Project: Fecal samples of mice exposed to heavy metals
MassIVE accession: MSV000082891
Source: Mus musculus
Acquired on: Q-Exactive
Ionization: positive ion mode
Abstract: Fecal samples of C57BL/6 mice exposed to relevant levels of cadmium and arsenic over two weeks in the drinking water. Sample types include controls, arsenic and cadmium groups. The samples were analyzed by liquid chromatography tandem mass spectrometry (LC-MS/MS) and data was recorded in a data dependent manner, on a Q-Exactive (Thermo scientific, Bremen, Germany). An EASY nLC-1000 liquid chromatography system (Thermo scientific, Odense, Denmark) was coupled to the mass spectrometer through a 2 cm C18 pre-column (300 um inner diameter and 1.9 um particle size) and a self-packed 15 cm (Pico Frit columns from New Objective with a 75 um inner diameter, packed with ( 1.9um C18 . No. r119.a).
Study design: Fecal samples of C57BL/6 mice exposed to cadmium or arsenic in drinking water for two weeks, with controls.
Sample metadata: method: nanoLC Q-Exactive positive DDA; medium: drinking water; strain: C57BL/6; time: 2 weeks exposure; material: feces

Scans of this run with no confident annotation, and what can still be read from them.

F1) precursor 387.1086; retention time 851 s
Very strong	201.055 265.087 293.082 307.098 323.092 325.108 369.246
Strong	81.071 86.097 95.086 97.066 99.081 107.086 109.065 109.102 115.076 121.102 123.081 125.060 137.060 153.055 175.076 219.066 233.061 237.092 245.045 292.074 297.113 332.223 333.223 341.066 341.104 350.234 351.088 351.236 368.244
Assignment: Precursor loses 2 H2O to 351.088, CH2O2 to 341.104, CH2O2 + H2O to 323.092. By mass alone: 125.060 C7H9O2+, 123.081 C8H11O+, 121.102 C9H13+, 115.076 C6H11O2+, 109.102 C8H13+, 109.065 C7H9O+, 107.086 C8H11+, 99.081 C6H11O+, 97.066 C6H9O+, 95.086 C7H11+, 86.097 C5H12N+, 81.071 C6H9+. Possible markers: 86.097 (leucine or isoleucine immonium). No confident formula. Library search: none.

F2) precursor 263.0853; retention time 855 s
Very strong	95.086 [C7H11+] 217.123 263.086 [C13H15N2O2S+ (precursor)]
Strong	79.055 [C6H7+] 93.071 [C7H9+] 105.071 [C8H9+] 125.060 [C7H9O2+] 171.117 [C13H15+ (N2O2S lost)] 199.113 215.082 [C12H11N2O2+ (CH4S lost)] 245.118
Medium	67.055 [C5H7+] 81.071 [C6H9+] 91.055 [C7H7+] 97.066 [C6H9O+] 107.086 [C8H11+] 111.045 [C6H7O2+] 116.071 [C5H10NO2+] 123.045 [C7H7O2+] 139.076 [C8H11O2+] 141.091 143.086 [C11H11+] 145.102 [C11H13+] 173.133 189.092 [C12H13O2+ (CH2N2S lost)] 189.128
Weak	107.050 [C7H7O+] 109.065 [C7H9O+] 111.081 [C7H11O+] 120.081 [C8H10N+] 123.081 [C8H11O+] 129.070 [C10H9+] 131.086 [C10H11+] 137.060 [C8H9O2+] 149.060 [C9H9O2+] 183.118
Assignment: Ion formula probably C13H15N2O2S+. The call may need more than this one scan.
Candidates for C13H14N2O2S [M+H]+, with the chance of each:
COc1cc(-c2ccccn2)nc(CO)c1SC: 0.21
other: 0.79

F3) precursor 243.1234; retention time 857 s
Very strong	93.071 [C7H9+] 133.102 [C10H13+] 161.097 [C11H13O+ (CH6O4 lost)] 183.139
Strong	67.055 [C5H7+] 81.071 [C6H9+] 83.086 [C6H11+] 91.055 [C7H7+] 95.050 [C6H7O+] 95.086 [C7H11+] 97.066 [C6H9O+] 99.008 [C4H3O3+] 105.071 [C8H9+] 107.086 [C8H11+] 109.029 [C6H5O2+] 109.065 [C7H9O+] 109.102 [C8H13+] 111.081 [C7H11O+] 119.086 [C9H11+] 121.065 [C8H9O+] 121.102 [C9H13+] 123.081 [C8H11O+] 123.118 [C9H15+] 135.081 [C9H11O+] 147.117 [C11H15+ (CH4O5 lost)] 151.112 [C10H15O+ (C2H4O4 lost)] 161.133 165.128 [C11H17O+ (CH2O4 lost)] 179.107 [C11H15O2+ (CH2O2 + H2O lost)] 189.092 [C12H13O2+ (3 H2O lost)] 189.128 207.139
Medium	55.055 [C4H7+] 69.071 [C5H9+] 107.050 [C7H7O+] 139.076 [C8H11O2+]
Assignment: Likely formula C12H18O5 ([M+H]+, ion C12H19O5+).

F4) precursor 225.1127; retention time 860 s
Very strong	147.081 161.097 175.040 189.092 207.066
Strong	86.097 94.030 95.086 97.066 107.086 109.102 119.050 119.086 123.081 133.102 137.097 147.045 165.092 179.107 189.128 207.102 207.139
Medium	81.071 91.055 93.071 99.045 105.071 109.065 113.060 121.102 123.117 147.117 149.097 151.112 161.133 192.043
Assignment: Precursor loses H2O to 207.102, 2 H2O to 189.092, CH2O2 to 179.107, CH2O2 + H2O to 161.097. By mass alone: 151.112 C10H15O+, 147.117 C11H15+, 133.102 C10H13+, 123.117 C9H15+, 121.102 C9H13+, 119.086 C9H11+, 113.060 C6H9O2+, 109.102 C8H13+, 109.065 C7H9O+, 107.086 C8H11+, 105.071 C8H9+, 99.045 C5H7O2+, 97.066 C6H9O+, 95.086 C7H11+, 93.071 C7H9+, 91.055 C7H7+, 86.097 C5H12N+, 81.071 C6H9+. Possible markers: 86.097 (leucine or isoleucine immonium). No confident formula. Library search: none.

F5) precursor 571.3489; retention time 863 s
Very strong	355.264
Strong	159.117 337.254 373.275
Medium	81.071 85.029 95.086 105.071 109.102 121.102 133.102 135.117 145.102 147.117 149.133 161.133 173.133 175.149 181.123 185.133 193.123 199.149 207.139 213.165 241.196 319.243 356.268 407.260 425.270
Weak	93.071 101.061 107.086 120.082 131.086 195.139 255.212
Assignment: Likely formula C30H50O10 ([M+H]+, ion C30H51O10+). Some main peaks are unassigned, so the spectrum may be mixed.

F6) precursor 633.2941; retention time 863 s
Very strong	337.119 [C19H17N2O4+] 339.135 [C19H19N2O4+]
Strong	140.071 [C7H10NO2+] 297.124 [C17H17N2O3+] 338.127 [C19H18N2O4+•] 371.161 [C20H23N2O5+] 460.189 [C26H26N3O5+]
Medium	86.097 [C5H12N+] 146.061 [C9H8NO+] 148.076 [C9H10NO+] 166.087 [C9H12NO2+] 174.056 [C10H8NO2+] 176.071 [C10H10NO2+] 204.066 [C11H10NO3+] 206.082 [C11H12NO3+] 271.145 [C16H19N2O2+] 287.140 [C16H19N2O3+] 298.132 [C14H20NO6+] 309.125 [C18H17N2O3+] 310.133 313.119 [C17H17N2O4+] 325.119 [C18H17N2O4+] 340.142 [C16H22NO7+] 369.146 [C20H21N2O5+] 370.154 442.179 [C26H24N3O4+] 478.199 [C26H28N3O6+] 480.215 [C26H30N3O6+]
Weak	122.061 261.124 285.124 324.112 400.167 438.205 450.206 461.193
Assignment: Tentatively C=CC1=C(C)C(Cc2[nH]c(C3c4[nH]c(CC5NC(=O)C(C)=C5CCO)c(C)c4C(=O)C3C(=O)OC)c(CCC(=O)O)c2C)NC1=O or a related isomer (C34H40N4O8, [M+H]+). Class: Tetrapyrroles and derivatives.
Candidates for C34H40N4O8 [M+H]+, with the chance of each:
C=CC1=C(C)C(Cc2[nH]c(C3c4[nH]c(CC5NC(=O)C(C)=C5CCO)c(C)c4C(=O)C3C(=O)OC)c(CCC(=O)O)c2C)NC1=O: 0.39
other: 0.61

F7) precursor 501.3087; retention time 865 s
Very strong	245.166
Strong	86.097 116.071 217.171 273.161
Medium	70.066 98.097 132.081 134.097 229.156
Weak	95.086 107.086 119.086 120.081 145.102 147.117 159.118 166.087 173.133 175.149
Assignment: By mass alone: 134.097 C9H12N+, 116.071 C5H10NO2+, 98.097 C6H12N+, 86.097 C5H12N+. Possible markers: 86.097 (leucine or isoleucine immonium). Formula candidates: C27H41N4O5+ 0.18. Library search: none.

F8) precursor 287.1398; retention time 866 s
Very strong	86.097 [C5H12N+] 116.071 [C5H10NO2+] 128.108 [C7H14NO+] 130.066 [C9H8N+]
Strong	70.066 [C4H8N+] 132.102 [C6H14NO2+]
Medium	69.071 [C5H9+] 81.071 [C6H9+] 95.086 [C7H11+] 107.086 [C8H11+] 109.102 [C8H13+] 111.118 [C8H15+] 156.103 [C8H14NO2+] 172.076 [C11H10NO+] 241.134 [C15H17N2O+ (CH2O2 lost)] 287.140 [C16H19N2O3+ (precursor)]
Weak	67.055 83.086 93.071 97.066 97.102 105.034 109.065 111.081 121.102 123.081 123.117 125.060 133.102 135.117 137.133 143.071 149.133 159.117 233.155 242.095
Assignment: Tentatively 1-[3-(1H-indol-3-yl)propanoyl]pyrrolidine-2-carboxylic acid, O=C(O)C1CCCN1C(=O)CCc1c[nH]c2ccccc12 (C16H18N2O3, [M+H]+).
Candidates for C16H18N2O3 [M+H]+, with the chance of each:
1-[3-(1H-indol-3-yl)propanoyl]pyrrolidine-2-carboxylic acid, O=C(O)C1CCCN1C(=O)CCc1c[nH]c2ccccc12: 0.56
other: 0.44

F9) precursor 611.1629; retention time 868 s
Very strong	181.050 [C9H9O4+]
Strong	179.071 [C10H11O3+]
Medium	137.060 [C8H9O2+]
Weak	180.103
Assignment: Ion formula probably C27H31O16+.

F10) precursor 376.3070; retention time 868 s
Very strong	62.061 [C2H8NO+] 322.275 [C20H36NO2+ (3 H2O lost)]
Strong	81.071 [C6H9+] 95.086 [C7H11+]
Medium	67.055 [C5H7+] 69.071 [C5H9+] 85.066 [C5H9O+] 93.071 [C7H9+] 95.050 [C6H7O+] 97.066 [C6H9O+] 99.081 [C6H11O+] 107.086 [C8H11+] 109.065 [C7H9O+] 109.102 [C8H13+] 111.081 [C7H11O+] 113.060 [C6H9O2+] 119.086 [C9H11+] 121.102 [C9H13+] 123.081 [C8H11O+] 123.118 [C9H15+] 125.060 [C7H9O2+] 133.102 [C10H13+] 135.117 [C10H15+] 137.133 [C10H17+] 139.112 [C9H15O+] 145.102 [C11H13+] 147.117 [C11H15+] 149.097 [C10H13O+] 149.133 [C11H17+] 177.165 [C13H21+] 240.197 261.223 [C18H29O+] 279.233 [C18H31O2+ (C2H11NO3 lost)] 323.257 340.286 [C20H38NO3+ (2 H2O lost)]
Weak	159.118
Assignment: Likely formula C20H41NO5 ([M+H]+, ion C20H42NO5+).
Candidates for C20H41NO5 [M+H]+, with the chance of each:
O=C(CCCCCCCC(O)C(O)CCCCCCCCO)NCCO (in silico): 0.09
CCCCCCC(O)CC(O)C(O)CCCCCCCC(=O)NCCO (in silico): 0.04
other: 0.87

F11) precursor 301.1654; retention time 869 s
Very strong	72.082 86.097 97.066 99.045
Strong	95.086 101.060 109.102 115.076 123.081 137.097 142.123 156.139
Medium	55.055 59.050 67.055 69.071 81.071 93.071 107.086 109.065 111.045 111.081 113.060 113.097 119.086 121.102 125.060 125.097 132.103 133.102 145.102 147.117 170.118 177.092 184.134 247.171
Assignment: Precursor loses C6H12O6 to 121.102. By mass alone: 147.117 C11H15+, 133.102 C10H13+, 132.103 C6H14NO2+, 125.097 C8H13O+, 125.060 C7H9O2+, 123.081 C8H11O+, 121.102 C9H13+, 119.086 C9H11+, 115.076 C6H11O2+, 113.097 C7H13O+, 111.081 C7H11O+, 111.045 C6H7O2+, 109.102 C8H13+, 109.065 C7H9O+, 107.086 C8H11+, 101.060 C5H9O2+, 99.045 C5H7O2+, 97.066 C6H9O+, 95.086 C7H11+, 93.071 C7H9+, 86.097 C5H12N+, 81.071 C6H9+, 72.082 C4H10N+, 69.071 C5H9+, 67.055 C5H7+, 59.050 C3H7O+, 55.055 C4H7+. Possible markers: 86.097 (leucine or isoleucine immonium). Formula candidates: C16H21N4O2+ 0.09. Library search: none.

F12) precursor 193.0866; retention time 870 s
Very strong	133.102 175.149
Strong	95.086 [C7H11+ (C4H2O3 lost)] 109.102 [C8H13+ (C3O3 lost)] 119.086 [C9H11+ (C2H2O3 lost)] 151.040 [C8H7O3+ (C3H6 lost)]
Medium	59.050 [C3H7O+] 81.071 [C6H9+] 91.055 [C7H7+] 93.071 [C7H9+] 105.071 [C8H9+ (C3H4O3 lost)] 107.050 [C7H7O+ (C4H6O2 lost)] 107.086 [C8H11+ (C3H2O3 lost)] 111.045 [C6H7O2+ (C5H6O lost)] 121.102 [C9H13+ (C2O3 lost)] 135.117 137.097 [C9H13O+ (C2O2 lost)] 147.081 [C10H11O+ (CH2O2 lost)] 147.117 151.149 175.075 [C11H11O2+ (H2O lost)] 175.114 193.087 [C11H13O3+ (precursor)]
Weak	67.055 69.071 109.065 123.081 123.117 131.086 133.067 149.133 151.075 151.112 157.102 161.025 161.060
Assignment: Ion formula C11H13O3+; adduct and structure open.

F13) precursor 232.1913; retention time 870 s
Very strong	88.076 [C4H10NO+] 106.087 [C4H12NO2+]
Strong	97.066 [C6H9O+] 171.139 [C10H19O2+ (C2H7NO lost)]
Medium	57.071 [C4H9+] 70.066 [C4H8N+] 95.086 [C7H11+] 99.045 [C5H7O2+] 232.191 [C12H26NO3+ (precursor)]
Weak	101.060 109.102 127.112 214.181
Assignment: [M+H]+ of C12H25NO3, probably N,N-bis(2-hydroxyethyl)octanamide, CCCCCCCC(=O)N(CCO)CCO. Class: Fatty Acyls.
Candidates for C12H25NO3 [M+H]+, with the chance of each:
N,N-bis(2-hydroxyethyl)octanamide, CCCCCCCC(=O)N(CCO)CCO: 0.77
other: 0.23

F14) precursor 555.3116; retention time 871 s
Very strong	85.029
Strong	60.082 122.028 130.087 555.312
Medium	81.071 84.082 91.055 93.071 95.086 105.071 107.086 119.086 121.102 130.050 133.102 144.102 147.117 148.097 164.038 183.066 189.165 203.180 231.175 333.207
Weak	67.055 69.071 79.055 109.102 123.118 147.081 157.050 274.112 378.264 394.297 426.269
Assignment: By mass alone: 148.097 C6H14NO3+, 147.117 C11H15+, 133.102 C10H13+, 119.086 C9H11+, 105.071 C8H9+, 95.086 C7H11+, 91.055 C7H7+, 85.029 C4H5O2+, 84.082 C5H10N+, 81.071 C6H9+, 60.082 C3H10N+. Possible markers: 85.029 (the acylcarnitine marker). Formula candidates: C28H47N2O7S+ 0.48. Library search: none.

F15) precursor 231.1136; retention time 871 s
Very strong	231.113 [C13H15N2O2+ (precursor)]
Strong	106.087 155.107
Medium	88.077 [C4H10NO+] 93.071 [C7H9+] 95.086 [C7H11+] 97.066 [C6H9O+] 109.102 111.081 [C7H11O+] 137.097 [C9H13O+ (C4H2N2O lost)] 171.139
Weak	55.055 [C4H7+] 57.071 [C4H9+] 67.055 [C5H7+] 69.071 [C5H9+] 70.066 [C4H8N+] 71.050 [C4H7O+] 79.055 [C6H7+] 81.071 [C6H9+] 83.086 [C6H11+] 91.055 [C7H7+] 99.045 [C5H7O2+] 101.060 [C5H9O2+] 107.086 [C8H11+] 113.097 119.086 [C9H11+] 121.102 [C9H13+] 123.117 135.117 [C10H15+ (C3N2O2 lost)] 139.112 149.133 157.123 185.133 212.165 213.128 216.090
Assignment: Ion formula probably C13H15N2O2+.

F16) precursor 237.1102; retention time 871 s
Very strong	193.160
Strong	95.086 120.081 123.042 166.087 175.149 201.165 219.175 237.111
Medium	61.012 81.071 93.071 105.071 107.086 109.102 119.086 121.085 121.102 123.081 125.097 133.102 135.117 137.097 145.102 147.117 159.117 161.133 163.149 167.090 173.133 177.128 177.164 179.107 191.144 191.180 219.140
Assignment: By mass alone: 135.117 C10H15+, 123.081 C8H11O+, 121.102 C9H13+, 120.081 C8H10N+, 109.102 C8H13+, 107.086 C8H11+, 95.086 C7H11+, 93.071 C7H9+, 81.071 C6H9+. Possible markers: 120.081 (phenylalanine immonium). No confident formula. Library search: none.
